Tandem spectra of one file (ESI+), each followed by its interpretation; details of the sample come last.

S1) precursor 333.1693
MZ=109.1015 intensity=23 annotation=C8H13+ / MZ=149.0961 intensity=22 annotation=C10H13O+ / MZ=171.1168 intensity=28 annotation=C13H15+ / MZ=241.1585 intensity=25 / MZ=269.1538 intensity=43 annotation=C18H21O2+ (loss of CH2O2 + H2O) / MZ=287.1644 intensity=56 annotation=C18H23O3+ (loss of CH2O2) / MZ=297.1486 intensity=22 annotation=C19H21O3+ (loss of 2 H2O) / MZ=315.1590 intensity=69 / MZ=315.1955 intensity=32 / MZ=333.1693 intensity=100 annotation=precursor
Ion formula C19H25O5+; adduct and structure open. Confidence 1.00. Retention 7.8 min.

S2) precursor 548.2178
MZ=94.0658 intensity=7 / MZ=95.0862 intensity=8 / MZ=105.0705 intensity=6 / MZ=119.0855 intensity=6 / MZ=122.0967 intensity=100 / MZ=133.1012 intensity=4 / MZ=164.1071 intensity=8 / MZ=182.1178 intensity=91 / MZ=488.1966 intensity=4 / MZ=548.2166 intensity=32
By mass alone: 164.1071 C10H14NO+, 122.0967 C8H12N+, 119.0855 C9H11+, 105.0705 C8H9+, 95.0862 C7H11+, 94.0658 C6H8N+. Retention 7.9 min.

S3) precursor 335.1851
MZ=119.0858 intensity=42 annotation=C9H11+ / MZ=145.1011 intensity=40 / MZ=159.1168 intensity=44 annotation=C12H15+ / MZ=243.1384 intensity=49 annotation=C16H19O2+ (loss of C3H8O3) / MZ=271.1691 intensity=75 / MZ=289.1794 intensity=46 / MZ=299.1642 intensity=63 annotation=C19H23O3+ (loss of 2 H2O) / MZ=317.1383 intensity=45 / MZ=317.1748 intensity=100 / MZ=335.1854 intensity=98 annotation=precursor
Ion formula C19H27O5+; adduct and structure open. Confidence 1.00. Retention 7.5 min.

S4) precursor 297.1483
MZ=209.1329 intensity=3 / MZ=224.1197 intensity=4 / MZ=237.1274 intensity=100 annotation=C17H17O+ (loss of C2H4O2) / MZ=251.1425 intensity=4 / MZ=251.1646 intensity=2 / MZ=279.1378 intensity=23 / MZ=282.1247 intensity=4 / MZ=297.1480 intensity=17 annotation=precursor
C19H21O3+; most likely C19H20O3 as [M+H]+. No structure assigned. Confidence 0.86. Retention 8.1 min.

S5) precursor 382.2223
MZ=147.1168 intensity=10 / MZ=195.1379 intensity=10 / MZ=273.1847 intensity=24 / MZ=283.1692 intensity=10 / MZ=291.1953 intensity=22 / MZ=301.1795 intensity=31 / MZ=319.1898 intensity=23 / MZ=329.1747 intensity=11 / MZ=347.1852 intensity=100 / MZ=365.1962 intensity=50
C20H32NO6+; most likely C20H28O6 as [M+NH4]+. No structure assigned. Retention 8.0 min.

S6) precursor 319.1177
MZ=173.0962 intensity=19 annotation=C12H13O+ / MZ=185.0963 intensity=16 annotation=C13H13O+ / MZ=213.0912 intensity=24 annotation=C14H13O2+ / MZ=231.1016 intensity=16 annotation=C14H15O3+ (loss of C3H4O3) / MZ=255.1017 intensity=15 annotation=C16H15O3+ (loss of CH2O2 + H2O) / MZ=259.0965 intensity=75 annotation=C15H15O4+ (loss of C2H4O2) / MZ=273.1122 intensity=100 annotation=C16H17O4+ (loss of CH2O2) / MZ=301.1071 intensity=17 annotation=C17H17O5+ (loss of H2O) / MZ=301.1801 intensity=16 / MZ=319.1172 intensity=25 annotation=precursor
C17H19O6+; most likely C17H18O6 as [M+H]+. No structure assigned. Confidence 0.85. Retention 7.9 min.

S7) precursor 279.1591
MZ=145.1012 intensity=38 / MZ=215.1434 intensity=39 annotation=C15H19O+ (loss of CH2O2 + H2O) / MZ=219.1376 intensity=43 / MZ=220.1776 intensity=33 / MZ=233.1534 intensity=65 / MZ=237.2044 intensity=58 / MZ=243.1378 intensity=34 annotation=C16H19O2+ (loss of 2 H2O) / MZ=251.1433 intensity=52 / MZ=261.1487 intensity=100 annotation=C16H21O3+ (loss of H2O) / MZ=279.1607 intensity=73 annotation=precursor
C16H23O4+; most likely C16H22O4 as [M+H]+. No structure assigned. Confidence 0.84. Retention 8.1 min.

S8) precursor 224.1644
MZ=110.0604 intensity=2 / MZ=136.0757 intensity=3 / MZ=138.0914 intensity=5 annotation=C8H12NO+ (loss of C5H10O) / MZ=150.0914 intensity=3 annotation=C9H12NO+ (loss of C4H10O) / MZ=152.1070 intensity=4 annotation=C9H14NO+ (loss of C4H8O) / MZ=163.0993 intensity=4 / MZ=164.1070 intensity=26 annotation=C10H14NO+ (loss of C3H8O) / MZ=178.1226 intensity=5 annotation=C11H16NO+ (loss of C2H6O) / MZ=206.1540 intensity=76 annotation=C13H20NO+ (loss of H2O) / MZ=224.1645 intensity=100 annotation=precursor
C13H22NO2+; most likely C13H21NO2 as [M+H]+. No structure assigned. Confidence 0.85. Retention 8.2 min.

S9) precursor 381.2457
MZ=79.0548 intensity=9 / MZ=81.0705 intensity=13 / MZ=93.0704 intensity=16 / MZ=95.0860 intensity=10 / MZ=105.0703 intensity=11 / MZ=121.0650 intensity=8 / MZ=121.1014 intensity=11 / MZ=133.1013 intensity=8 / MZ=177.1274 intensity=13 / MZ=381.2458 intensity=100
By mass alone: 121.1014 C9H13+, 121.0650 C8H9O+, 105.0703 C8H9+, 95.0860 C7H11+, 93.0704 C7H9+, 81.0705 C6H9+, 79.0548 C6H7+. Retention 8.2 min.

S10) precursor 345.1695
MZ=200.0820 intensity=52 / MZ=239.1432 intensity=14 annotation=C17H19O+ / MZ=253.1596 intensity=14 annotation=C18H21O+ (loss of C2H4O4) / MZ=281.1540 intensity=22 annotation=C19H21O2+ (loss of CH2O2 + H2O) / MZ=285.1485 intensity=14 annotation=C18H21O3+ (loss of C2H4O2) / MZ=299.1646 intensity=25 annotation=C19H23O3+ (loss of CH2O2) / MZ=309.1490 intensity=15 annotation=C20H21O3+ (loss of 2 H2O) / MZ=327.1593 intensity=42 annotation=C20H23O4+ (loss of H2O) / MZ=327.1963 intensity=18 / MZ=345.1691 intensity=100 annotation=precursor
Ion formula C20H25O5+; adduct and structure open. Confidence 1.00. Retention 7.9 min.

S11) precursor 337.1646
MZ=83.0498 intensity=72 annotation=C5H7O+ / MZ=109.0652 intensity=45 annotation=C7H9O+ / MZ=135.0804 intensity=44 annotation=C9H11O+ / MZ=153.0547 intensity=54 annotation=C8H9O3+ / MZ=237.1105 intensity=93 / MZ=273.1491 intensity=51 annotation=C17H21O3+ (loss of CH2O2 + H2O) / MZ=273.1851 intensity=47 / MZ=319.1543 intensity=58 annotation=C18H23O5+ (loss of H2O) / MZ=319.1908 intensity=69 / MZ=337.1664 intensity=100 annotation=precursor
Ion formula C18H25O6+; adduct and structure open. Confidence 0.98. Retention 8.1 min.

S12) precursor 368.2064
MZ=259.1690 intensity=34 / MZ=269.1540 intensity=24 annotation=C18H21O2+ (loss of CH9NO4) / MZ=273.1491 intensity=23 annotation=C17H21O3+ (loss of C2H9NO3) / MZ=287.1645 intensity=57 annotation=C18H23O3+ (loss of CH7NO3) / MZ=305.1752 intensity=62 annotation=C18H25O4+ (loss of CH5NO2) / MZ=315.1592 intensity=43 annotation=C19H23O4+ (loss of 2 H2O + NH3) / MZ=332.2580 intensity=22 / MZ=333.1697 intensity=100 / MZ=351.1422 intensity=22 / MZ=351.1803 intensity=70
C19H30NO6+; most likely C19H26O6 as [M+NH4]+. No structure assigned. Confidence 0.97. Retention 7.7 min.

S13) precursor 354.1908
MZ=245.1533 intensity=17 / MZ=273.1489 intensity=23 annotation=C17H21O3+ (loss of CH7NO3) / MZ=273.1849 intensity=19 / MZ=291.1594 intensity=30 annotation=C17H23O4+ (loss of CH5NO2) / MZ=301.1436 intensity=21 annotation=C18H21O4+ (loss of 2 H2O + NH3) / MZ=301.1803 intensity=22 / MZ=319.1542 intensity=51 annotation=C18H23O5+ (loss of H2O + NH3) / MZ=319.1904 intensity=35 / MZ=337.1643 intensity=100 / MZ=337.2014 intensity=24
C18H28NO6+; most likely C18H24O6 as [M+NH4]+. No structure assigned. Confidence 0.97. Retention 8.1 min.

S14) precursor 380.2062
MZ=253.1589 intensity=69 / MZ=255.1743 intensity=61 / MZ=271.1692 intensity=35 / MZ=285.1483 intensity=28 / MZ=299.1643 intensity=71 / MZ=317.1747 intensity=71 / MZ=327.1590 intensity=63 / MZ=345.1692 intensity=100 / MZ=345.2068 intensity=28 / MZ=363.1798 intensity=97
C20H30NO6+; most likely C20H26O6 as [M+NH4]+. No structure assigned. Retention 8.1 min.

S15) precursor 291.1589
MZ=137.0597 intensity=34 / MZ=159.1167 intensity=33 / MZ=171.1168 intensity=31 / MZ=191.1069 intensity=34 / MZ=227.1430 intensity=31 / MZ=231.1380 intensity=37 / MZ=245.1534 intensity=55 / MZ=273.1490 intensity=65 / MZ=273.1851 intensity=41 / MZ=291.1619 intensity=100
Neutral losses: H2O to 273.1490, CH2O2 to 245.1534, C2H4O2 to 231.1380, C5H8O4 to 159.1167. Retention 7.6 min.

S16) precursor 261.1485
MZ=123.0443 intensity=21 annotation=C7H7O2+ / MZ=149.0961 intensity=17 annotation=C10H13O+ / MZ=159.0804 intensity=15 annotation=C11H11O+ / MZ=173.1324 intensity=16 annotation=C13H17+ (loss of C3H4O3) / MZ=201.1274 intensity=19 annotation=C14H17O+ (loss of C2H4O2) / MZ=205.0859 intensity=21 annotation=C12H13O3+ (loss of C4H8) / MZ=215.1068 intensity=17 annotation=C14H15O2+ (loss of C2H6O) / MZ=215.1428 intensity=22 annotation=C15H19O+ (loss of CH2O2) / MZ=243.1376 intensity=29 / MZ=261.1489 intensity=100 annotation=precursor
Ion formula C16H21O3+; adduct and structure open. Confidence 0.99. Retention 8.1 min.

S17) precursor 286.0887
MZ=95.0861 intensity=10 annotation=C7H11+ / MZ=182.0498 intensity=13 annotation=C6H8N5S+ / MZ=194.0496 intensity=60 annotation=C7H8N5S+ (loss of C4H9Cl) / MZ=223.1332 intensity=10 / MZ=233.1543 intensity=11 / MZ=250.1122 intensity=100 annotation=C11H16N5S+ (loss of HCl) / MZ=251.1278 intensity=13 / MZ=251.1641 intensity=11 / MZ=268.1350 intensity=19 / MZ=269.1394 intensity=15
Ion formula probably C11H17ClN5S+. A better scan would help confirm this. Confidence 0.84. Retention 7.7 min.

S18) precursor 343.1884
MZ=93.0704 intensity=31 annotation=C7H9+ / MZ=107.0858 intensity=23 annotation=C8H11+ / MZ=133.1015 intensity=21 / MZ=159.1169 intensity=21 annotation=C12H15+ / MZ=195.1168 intensity=22 annotation=C15H15+ / MZ=297.1489 intensity=30 annotation=C19H21O3+ (loss of C2H6O) / MZ=297.1849 intensity=27 annotation=C20H25O2+ (loss of CH2O2) / MZ=325.1428 intensity=33 / MZ=325.1801 intensity=33 annotation=C21H25O3+ (loss of H2O) / MZ=343.1902 intensity=100 annotation=precursor
Ion formula probably C21H27O4+. Confidence 0.76. Retention 8.2 min.

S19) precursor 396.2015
MZ=287.1643 intensity=23 annotation=C18H23O3+ / MZ=301.1445 intensity=24 annotation=C18H21O4+ (loss of C2H9NO3) / MZ=315.1594 intensity=41 annotation=C19H23O4+ (loss of CH7NO3) / MZ=319.1543 intensity=23 annotation=C18H23O5+ (loss of C2H7NO2) / MZ=333.1700 intensity=56 annotation=C19H25O5+ (loss of CH5NO2) / MZ=343.1539 intensity=39 / MZ=343.1914 intensity=36 / MZ=361.1645 intensity=100 / MZ=361.2019 intensity=42 / MZ=379.1754 intensity=69 annotation=C20H27O7+ (loss of NH3)
C20H30NO7+; most likely C20H26O7 as [M+NH4]+. No structure assigned. Confidence 0.99. Retention 7.5 min.

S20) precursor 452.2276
MZ=109.0652 intensity=32 annotation=C7H9O+ / MZ=121.1016 intensity=30 annotation=C9H13+ / MZ=357.1700 intensity=30 annotation=C21H25O5+ (loss of C2H9NO3) / MZ=371.1850 intensity=58 / MZ=389.1956 intensity=44 / MZ=399.1732 intensity=43 / MZ=399.2248 intensity=40 / MZ=417.1860 intensity=100 / MZ=417.2314 intensity=29 / MZ=435.2010 intensity=66
C23H34NO8+; most likely C23H30O8 as [M+NH4]+. No structure assigned. Confidence 0.97. Retention 7.8 min.

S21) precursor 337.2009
MZ=97.0289 intensity=31 annotation=C5H5O2+ / MZ=151.0755 intensity=40 annotation=C9H11O2+ / MZ=175.1119 intensity=14 annotation=C12H15O+ / MZ=189.1276 intensity=17 annotation=C13H17O+ / MZ=207.1380 intensity=17 annotation=C13H19O2+ / MZ=235.1329 intensity=100 annotation=C14H19O3+ / MZ=301.1434 intensity=14 / MZ=319.1536 intensity=18 / MZ=319.1906 intensity=18 annotation=C19H27O4+ (loss of H2O) / MZ=337.2010 intensity=99 annotation=precursor
C19H29O5+; most likely C19H28O5 as [M+H]+. No structure assigned. Confidence 0.80. Retention 7.9 min.

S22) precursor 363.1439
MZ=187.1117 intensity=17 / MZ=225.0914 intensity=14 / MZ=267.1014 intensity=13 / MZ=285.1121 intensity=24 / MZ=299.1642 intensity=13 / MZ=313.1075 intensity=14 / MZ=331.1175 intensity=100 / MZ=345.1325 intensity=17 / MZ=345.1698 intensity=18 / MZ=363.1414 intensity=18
C19H23O7+; most likely C19H22O7 as [M+H]+. No structure assigned. Retention 7.8 min.

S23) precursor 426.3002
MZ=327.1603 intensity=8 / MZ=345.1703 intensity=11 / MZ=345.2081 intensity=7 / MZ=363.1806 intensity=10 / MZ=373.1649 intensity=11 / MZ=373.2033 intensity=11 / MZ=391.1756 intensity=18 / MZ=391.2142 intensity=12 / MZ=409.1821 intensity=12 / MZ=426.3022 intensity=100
Ion formula probably C27H40NO3+. A better scan would help confirm this. Retention 7.6 min.

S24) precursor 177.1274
MZ=83.0498 intensity=3 annotation=C5H7O+ (loss of C7H10) / MZ=93.0705 intensity=2 annotation=C7H9+ (loss of C5H8O) / MZ=107.0860 intensity=3 annotation=C8H11+ (loss of C4H6O) / MZ=119.0858 intensity=2 annotation=C9H11+ (loss of C3H6O) / MZ=121.0652 intensity=2 annotation=C8H9O+ (loss of C4H8) / MZ=131.0857 intensity=5 annotation=C10H11+ (loss of C2H6O) / MZ=135.1170 intensity=2 annotation=C10H15+ (loss of C2H2O) / MZ=159.0806 intensity=14 / MZ=159.1168 intensity=7 annotation=C12H15+ (loss of H2O) / MZ=177.1275 intensity=100 annotation=precursor
Ion formula C12H17O+; adduct and structure open. Confidence 1.00. Retention 7.9 min.

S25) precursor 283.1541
MZ=85.0291 intensity=23 annotation=C4H5O2+ / MZ=107.0860 intensity=58 annotation=C8H11+ / MZ=125.0963 intensity=100 annotation=C8H13O+ / MZ=141.0548 intensity=27 annotation=C7H9O3+ / MZ=145.1013 intensity=25 / MZ=149.0598 intensity=31 annotation=C9H9O2+ / MZ=155.1068 intensity=26 annotation=C9H15O2+ / MZ=181.1223 intensity=45 annotation=C11H17O2+ / MZ=205.1224 intensity=41 annotation=C13H17O2+ (loss of C2H6O3) / MZ=223.1322 intensity=81
C15H23O5+; most likely C15H22O5 as [M+H]+. No structure assigned. Confidence 0.86. Retention 7.9 min.

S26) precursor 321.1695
MZ=145.1013 intensity=27 / MZ=159.1169 intensity=26 annotation=C12H15+ / MZ=215.1428 intensity=29 annotation=C15H19O+ / MZ=243.1380 intensity=36 annotation=C16H19O2+ (loss of C2H6O3) / MZ=257.1533 intensity=52 / MZ=261.1482 intensity=28 / MZ=275.1641 intensity=50 / MZ=285.1483 intensity=43 / MZ=303.1585 intensity=74 / MZ=321.1691 intensity=100 annotation=precursor
C18H25O5+; most likely C18H24O5 as [M+H]+. No structure assigned. Confidence 0.88. Retention 7.5 min.

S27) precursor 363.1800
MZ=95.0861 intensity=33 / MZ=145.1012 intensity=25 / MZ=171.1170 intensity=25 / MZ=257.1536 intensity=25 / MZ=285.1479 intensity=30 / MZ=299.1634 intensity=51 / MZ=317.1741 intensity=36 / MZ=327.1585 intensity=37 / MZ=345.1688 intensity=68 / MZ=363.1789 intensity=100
By mass alone: 171.1170 C13H15+, 95.0861 C7H11+. Retention 7.7 min.

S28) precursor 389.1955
MZ=107.0859 intensity=22 annotation=C8H11+ / MZ=119.0856 intensity=17 annotation=C9H11+ / MZ=133.1012 intensity=16 / MZ=157.1013 intensity=17 / MZ=159.1170 intensity=17 annotation=C12H15+ / MZ=325.1802 intensity=25 annotation=C21H25O3+ (loss of CH2O2 + H2O) / MZ=343.1912 intensity=17 annotation=C21H27O4+ (loss of CH2O2) / MZ=353.1740 intensity=21 / MZ=371.1831 intensity=31 / MZ=389.1953 intensity=100 annotation=precursor
C22H29O6+; most likely C22H28O6 as [M+H]+. No structure assigned. Confidence 0.76. Retention 8.2 min.

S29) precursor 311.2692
MZ=95.0859 intensity=9 annotation=C7H11+ / MZ=107.0860 intensity=9 annotation=C8H11+ / MZ=109.0653 intensity=8 annotation=C7H9O+ / MZ=114.0918 intensity=16 annotation=C6H12NO+ / MZ=119.0856 intensity=8 annotation=C9H11+ / MZ=133.1016 intensity=8 / MZ=197.2010 intensity=17 annotation=C12H25N2+ / MZ=198.1850 intensity=13 annotation=C12H24NO+ / MZ=293.2588 intensity=64 annotation=C18H33N2O+ (loss of H2O) / MZ=311.2693 intensity=100 annotation=precursor
C18H35N2O2+; most likely C18H34N2O2 as [M+H]+. No structure assigned. Confidence 0.77. Retention 7.8 min.
Ranked candidates for C18H34N2O2 [M+H]+: 1,8-diazacycloicosane-2,9-dione, O=C1CCCCCCCCCCCNC(=O)CCCCCN1 22%; none of these 78%

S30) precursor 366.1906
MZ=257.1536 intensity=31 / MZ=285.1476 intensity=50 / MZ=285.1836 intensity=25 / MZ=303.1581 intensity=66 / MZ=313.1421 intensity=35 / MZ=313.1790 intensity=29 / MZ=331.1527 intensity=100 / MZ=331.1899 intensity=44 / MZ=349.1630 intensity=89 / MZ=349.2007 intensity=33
Ion formula probably C19H28NO6+. Another ion of the same compound would help confirm this. Retention 7.5 min.

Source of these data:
Source given for the study: environmental samples
Acquired on: Q Exactive
Preparation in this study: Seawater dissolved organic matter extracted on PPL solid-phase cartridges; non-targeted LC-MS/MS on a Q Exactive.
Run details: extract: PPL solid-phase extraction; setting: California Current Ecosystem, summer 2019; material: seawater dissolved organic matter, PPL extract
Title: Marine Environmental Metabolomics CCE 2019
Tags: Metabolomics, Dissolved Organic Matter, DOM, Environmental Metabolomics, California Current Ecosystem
